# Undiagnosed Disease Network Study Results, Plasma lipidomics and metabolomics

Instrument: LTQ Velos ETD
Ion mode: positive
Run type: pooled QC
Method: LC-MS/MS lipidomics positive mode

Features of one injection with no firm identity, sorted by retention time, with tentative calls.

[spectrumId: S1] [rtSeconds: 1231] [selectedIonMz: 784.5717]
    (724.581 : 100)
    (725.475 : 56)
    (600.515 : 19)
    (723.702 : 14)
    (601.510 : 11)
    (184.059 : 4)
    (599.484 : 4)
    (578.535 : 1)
Tentative composition C42H82NNaO8P+. The selected precursor is its M+2 isotope peak.

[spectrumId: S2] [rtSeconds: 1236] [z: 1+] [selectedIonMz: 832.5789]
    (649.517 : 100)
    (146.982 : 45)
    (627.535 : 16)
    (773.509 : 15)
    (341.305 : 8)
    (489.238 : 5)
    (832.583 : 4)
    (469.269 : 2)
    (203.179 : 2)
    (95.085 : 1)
A weak lead: PC 38:4, C46H84NO8P, [M+Na]+. (p = 0.50).
Fragment ions: 146.982 = C2H5NaO4P+; 341.305 = C21H41O3+; 489.238 = C25H39NaO6P+; 627.535 = C41H71O4+; 773.509 = C43H75NaO8P+ (C3H9N lost); 832.583 = C46H84NNaO8P+ precursor

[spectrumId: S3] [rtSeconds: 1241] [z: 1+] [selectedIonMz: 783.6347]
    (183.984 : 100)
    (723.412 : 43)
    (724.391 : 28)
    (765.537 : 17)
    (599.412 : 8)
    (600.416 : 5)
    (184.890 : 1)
The ion is C45H88N2O6P+. This scan alone may not settle the call. Much of the strong signal is not assigned to this ion.

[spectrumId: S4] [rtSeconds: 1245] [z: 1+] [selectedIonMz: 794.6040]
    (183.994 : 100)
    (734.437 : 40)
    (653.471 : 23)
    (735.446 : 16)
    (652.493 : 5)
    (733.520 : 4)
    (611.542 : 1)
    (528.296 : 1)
A weak lead: PC 38:3, C46H86NO8P, [M+H-H2O]+. (p = 0.65)

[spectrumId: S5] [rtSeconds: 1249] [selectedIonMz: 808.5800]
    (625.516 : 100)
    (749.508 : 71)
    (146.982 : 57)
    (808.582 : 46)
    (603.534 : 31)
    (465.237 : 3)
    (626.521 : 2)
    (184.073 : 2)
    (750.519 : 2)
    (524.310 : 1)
The ion is C44H84NNaO8P+. (p = 0.95).
Fragment ions: 146.982 = C2H5NaO4P+; 603.534 = C39H71O4+; 749.508 = C41H75NaO8P+ (C3H9N lost); 808.582 = C44H84NNaO8P+ precursor

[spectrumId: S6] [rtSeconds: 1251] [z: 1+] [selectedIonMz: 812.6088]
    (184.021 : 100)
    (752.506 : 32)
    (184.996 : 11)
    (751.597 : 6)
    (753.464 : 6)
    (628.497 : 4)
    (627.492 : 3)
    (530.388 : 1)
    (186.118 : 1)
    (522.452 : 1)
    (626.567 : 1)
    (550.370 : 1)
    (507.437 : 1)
Tentative composition C44H88NNaO8P+. This scan alone may not settle the call. (p = 0.54).
Fragment ions: 184.021 = C5H7NNaO5+; 751.597 = C43H85NaO6P+ (CH3NO2 lost)

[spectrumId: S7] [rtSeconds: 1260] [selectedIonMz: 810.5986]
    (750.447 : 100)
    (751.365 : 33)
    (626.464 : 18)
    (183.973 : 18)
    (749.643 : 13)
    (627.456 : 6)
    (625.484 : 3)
The ion is C46H85NO8P+. This scan alone may not settle the call. Much of the strong signal is not assigned to this ion.

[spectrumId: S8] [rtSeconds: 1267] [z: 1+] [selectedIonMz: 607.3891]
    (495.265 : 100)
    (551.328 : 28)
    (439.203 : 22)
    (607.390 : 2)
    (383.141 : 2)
Ion C38H56O4P+, likely [M+H]+ of C38H55O4P; structure open. Likely class: Organic phosphoric acids and derivatives. (p = 0.88).
Chance of each structure for C38H55O4P [M+H]+: CC(C)(C)c1ccc(OP(=O)(Oc2ccc(C(C)(C)C)cc2C(C)(C)C)Oc2ccc(C(C)(C)C)cc2C(C)(C)C)cc1 (in silico) 16%; (2-tert-butylphenyl) bis(2,4-ditert-butylphenyl) phosphate, CC(C)(C)c1ccc(OP(=O)(Oc2ccccc2C(C)(C)C)Oc2ccc(C(C)(C)C)cc2C(C)(C)C)c(C(C)(C)C)c1 4%; none of these 80%
Fragment ions: 439.203 = C26H32O4P+; 495.265 = C30H40O4P+; 551.328 = C34H48O4P+ (C4H8 lost); 607.390 = C38H56O4P+ precursor

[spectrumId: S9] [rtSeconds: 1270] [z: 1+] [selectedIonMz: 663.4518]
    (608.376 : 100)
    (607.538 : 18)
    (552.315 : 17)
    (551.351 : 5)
The ion is C42H64O4P+. This scan alone may not settle the call. Much of the strong signal is not assigned to this ion.

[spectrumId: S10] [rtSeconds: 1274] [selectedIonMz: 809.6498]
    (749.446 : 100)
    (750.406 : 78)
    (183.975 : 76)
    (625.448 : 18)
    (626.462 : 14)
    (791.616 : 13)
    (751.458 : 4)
Tentative composition C47H90N2O6P+. This scan alone may not settle the call. Much of the strong signal is not assigned to this ion.

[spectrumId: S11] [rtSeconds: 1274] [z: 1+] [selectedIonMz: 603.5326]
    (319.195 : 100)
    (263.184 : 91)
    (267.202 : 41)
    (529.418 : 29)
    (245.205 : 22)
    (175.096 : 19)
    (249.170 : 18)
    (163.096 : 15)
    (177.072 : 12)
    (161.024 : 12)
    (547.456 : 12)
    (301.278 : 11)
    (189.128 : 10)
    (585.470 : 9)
Tentative composition C39H71O4+. This scan alone may not settle the call. Much of the strong signal is not assigned to this ion.

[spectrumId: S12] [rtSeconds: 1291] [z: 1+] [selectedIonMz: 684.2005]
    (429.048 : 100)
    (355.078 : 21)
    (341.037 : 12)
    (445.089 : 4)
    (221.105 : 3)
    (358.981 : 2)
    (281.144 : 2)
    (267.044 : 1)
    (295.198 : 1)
Likely siloxane background ion. This scan alone may not settle the call. (p = 0.93)

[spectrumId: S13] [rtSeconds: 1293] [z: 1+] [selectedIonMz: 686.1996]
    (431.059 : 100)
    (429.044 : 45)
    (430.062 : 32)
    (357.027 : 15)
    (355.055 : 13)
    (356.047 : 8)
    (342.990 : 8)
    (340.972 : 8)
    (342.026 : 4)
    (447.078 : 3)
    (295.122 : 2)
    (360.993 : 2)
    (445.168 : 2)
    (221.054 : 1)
Likely siloxane background ion. This scan alone may not settle the call. (p = 0.93)

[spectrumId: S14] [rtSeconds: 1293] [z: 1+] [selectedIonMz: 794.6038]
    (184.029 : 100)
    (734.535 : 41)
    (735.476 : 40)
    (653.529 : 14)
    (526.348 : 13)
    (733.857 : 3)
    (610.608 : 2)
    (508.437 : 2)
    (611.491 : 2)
Tentative composition C46H85NO7P+. This scan alone may not settle the call.

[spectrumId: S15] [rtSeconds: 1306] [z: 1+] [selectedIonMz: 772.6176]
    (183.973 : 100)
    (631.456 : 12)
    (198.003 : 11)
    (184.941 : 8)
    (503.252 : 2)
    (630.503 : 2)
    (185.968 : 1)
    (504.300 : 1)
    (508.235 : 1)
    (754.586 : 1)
Tentative composition C44H87NO7P+. This scan alone may not settle the call. Much of the strong signal is not assigned to this ion.

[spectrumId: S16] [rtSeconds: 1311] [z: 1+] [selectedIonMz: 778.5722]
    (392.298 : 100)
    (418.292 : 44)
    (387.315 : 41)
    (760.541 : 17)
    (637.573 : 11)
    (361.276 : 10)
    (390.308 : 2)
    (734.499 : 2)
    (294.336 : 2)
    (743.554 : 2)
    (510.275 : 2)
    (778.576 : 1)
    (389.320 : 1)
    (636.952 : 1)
The ion is C45H81NO7P+. This scan alone may not settle the call.

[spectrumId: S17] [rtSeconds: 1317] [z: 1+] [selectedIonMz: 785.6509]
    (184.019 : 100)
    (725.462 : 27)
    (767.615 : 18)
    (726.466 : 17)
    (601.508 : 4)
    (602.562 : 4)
Tentative composition C45H90N2O6P+.

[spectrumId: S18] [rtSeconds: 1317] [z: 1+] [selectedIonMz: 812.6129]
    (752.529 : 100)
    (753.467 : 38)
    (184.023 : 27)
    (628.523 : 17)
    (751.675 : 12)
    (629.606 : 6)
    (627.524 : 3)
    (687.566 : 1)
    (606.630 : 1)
Tentative composition C46H87NO8P+. This scan alone may not settle the call.

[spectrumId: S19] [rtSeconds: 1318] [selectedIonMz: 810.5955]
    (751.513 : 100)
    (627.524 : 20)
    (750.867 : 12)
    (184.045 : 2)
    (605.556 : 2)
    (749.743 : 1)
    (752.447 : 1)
Tentative composition C44H86NNaO8P+. This scan alone may not settle the call.

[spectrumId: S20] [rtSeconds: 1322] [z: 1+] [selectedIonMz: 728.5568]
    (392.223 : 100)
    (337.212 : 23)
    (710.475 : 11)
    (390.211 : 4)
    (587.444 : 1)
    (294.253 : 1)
Tentative composition C41H79NO7P+.

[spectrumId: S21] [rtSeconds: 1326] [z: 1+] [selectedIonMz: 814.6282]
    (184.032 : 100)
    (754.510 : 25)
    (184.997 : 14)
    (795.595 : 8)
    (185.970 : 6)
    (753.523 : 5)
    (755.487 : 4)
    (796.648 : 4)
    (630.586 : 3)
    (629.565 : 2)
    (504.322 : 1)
Tentative composition C46H89NO8P+. This scan alone may not settle the call. (p = 0.70)

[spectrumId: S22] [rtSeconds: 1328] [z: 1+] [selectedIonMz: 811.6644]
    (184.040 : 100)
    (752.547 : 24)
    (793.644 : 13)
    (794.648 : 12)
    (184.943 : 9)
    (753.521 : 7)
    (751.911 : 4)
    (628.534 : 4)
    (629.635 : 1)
A weak lead: SM 40:0;O2, C45H93N2O6P, [M+Na]+. This scan alone may not settle the call. (p = 0.52)

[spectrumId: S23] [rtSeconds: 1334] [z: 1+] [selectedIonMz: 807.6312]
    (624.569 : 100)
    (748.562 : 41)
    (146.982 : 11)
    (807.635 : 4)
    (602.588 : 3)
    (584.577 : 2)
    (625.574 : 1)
A weak lead: SM 40:2;O2, C45H89N2O6P, [M+Na]+. (p = 0.51).
Fragment ions: 146.982 = C2H5NaO4P+; 748.562 = C42H80NNaO6P+ (C3H9N lost); 807.635 = C45H89N2NaO6P+ precursor

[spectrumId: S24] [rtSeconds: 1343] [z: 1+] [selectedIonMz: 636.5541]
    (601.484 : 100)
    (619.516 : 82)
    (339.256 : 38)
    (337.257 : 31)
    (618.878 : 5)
Tentative composition C39H74NO5+. This scan alone may not settle the call. Much of the strong signal is not assigned to this ion.

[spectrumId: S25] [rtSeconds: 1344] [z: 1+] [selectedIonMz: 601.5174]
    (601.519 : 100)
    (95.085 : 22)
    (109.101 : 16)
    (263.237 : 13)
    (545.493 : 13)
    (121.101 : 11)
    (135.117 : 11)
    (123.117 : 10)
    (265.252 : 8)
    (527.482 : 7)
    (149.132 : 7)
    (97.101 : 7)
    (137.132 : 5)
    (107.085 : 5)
Tentative composition C39H69O4+. (p = 0.85).
Fragment ions: 95.085 = C7H11+; 97.101 = C7H13+; 107.085 = C8H11+; 109.101 = C8H13+; 121.101 = C9H13+; 123.117 = C9H15+; 135.117 = C10H15+; 137.132 = C10H17+; 149.132 = C11H17+; 263.237 = C18H31O+; 265.252 = C18H33O+; 527.482 = C36H63O2+ (C3H6O2 lost); 545.493 = C36H65O3+ (C3H4O lost); 601.519 = C39H69O4+ precursor

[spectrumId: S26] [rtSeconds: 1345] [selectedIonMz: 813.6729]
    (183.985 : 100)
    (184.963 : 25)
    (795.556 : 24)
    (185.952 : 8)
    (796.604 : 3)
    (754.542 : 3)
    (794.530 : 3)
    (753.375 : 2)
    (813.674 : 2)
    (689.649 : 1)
Tentative composition C47H92N2O6P+. The selected precursor is its M+2 isotope peak.

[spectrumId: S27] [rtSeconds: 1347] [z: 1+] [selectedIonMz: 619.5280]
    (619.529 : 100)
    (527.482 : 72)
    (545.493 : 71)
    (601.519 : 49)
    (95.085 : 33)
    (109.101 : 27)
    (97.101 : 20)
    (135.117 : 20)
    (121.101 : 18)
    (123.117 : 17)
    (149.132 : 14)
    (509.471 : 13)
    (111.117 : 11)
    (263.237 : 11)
Ion C39H71O5+, likely [M+H]+ of C39H70O5; structure open. (p = 0.85).
Fragment ions: 95.085 = C7H11+; 97.101 = C7H13+; 109.101 = C8H13+; 111.117 = C8H15+; 121.101 = C9H13+; 123.117 = C9H15+; 135.117 = C10H15+; 149.132 = C11H17+; 263.237 = C18H31O+; 509.471 = C36H61O+; 527.482 = C36H63O2+ (C3H8O3 lost); 545.493 = C36H65O3+ (C3H6O2 lost); 601.519 = C39H69O4+ (H2O lost); 619.529 = C39H71O5+ precursor

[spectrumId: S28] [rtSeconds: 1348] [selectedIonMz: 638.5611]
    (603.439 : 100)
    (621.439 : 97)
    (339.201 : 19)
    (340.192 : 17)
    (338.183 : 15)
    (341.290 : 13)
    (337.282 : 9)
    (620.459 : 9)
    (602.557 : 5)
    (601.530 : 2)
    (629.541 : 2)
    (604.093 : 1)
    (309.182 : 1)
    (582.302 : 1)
Likely inorganic or metal-containing ion. This scan alone may not settle the call. (p = 0.78)

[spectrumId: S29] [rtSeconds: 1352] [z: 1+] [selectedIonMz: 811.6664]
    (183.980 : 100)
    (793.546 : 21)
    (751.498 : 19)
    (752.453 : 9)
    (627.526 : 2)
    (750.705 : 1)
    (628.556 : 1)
A weak lead: SM 42:3;O2, C47H91N2O6P, [M+H]+. This scan alone may not settle the call. (p = 0.64)
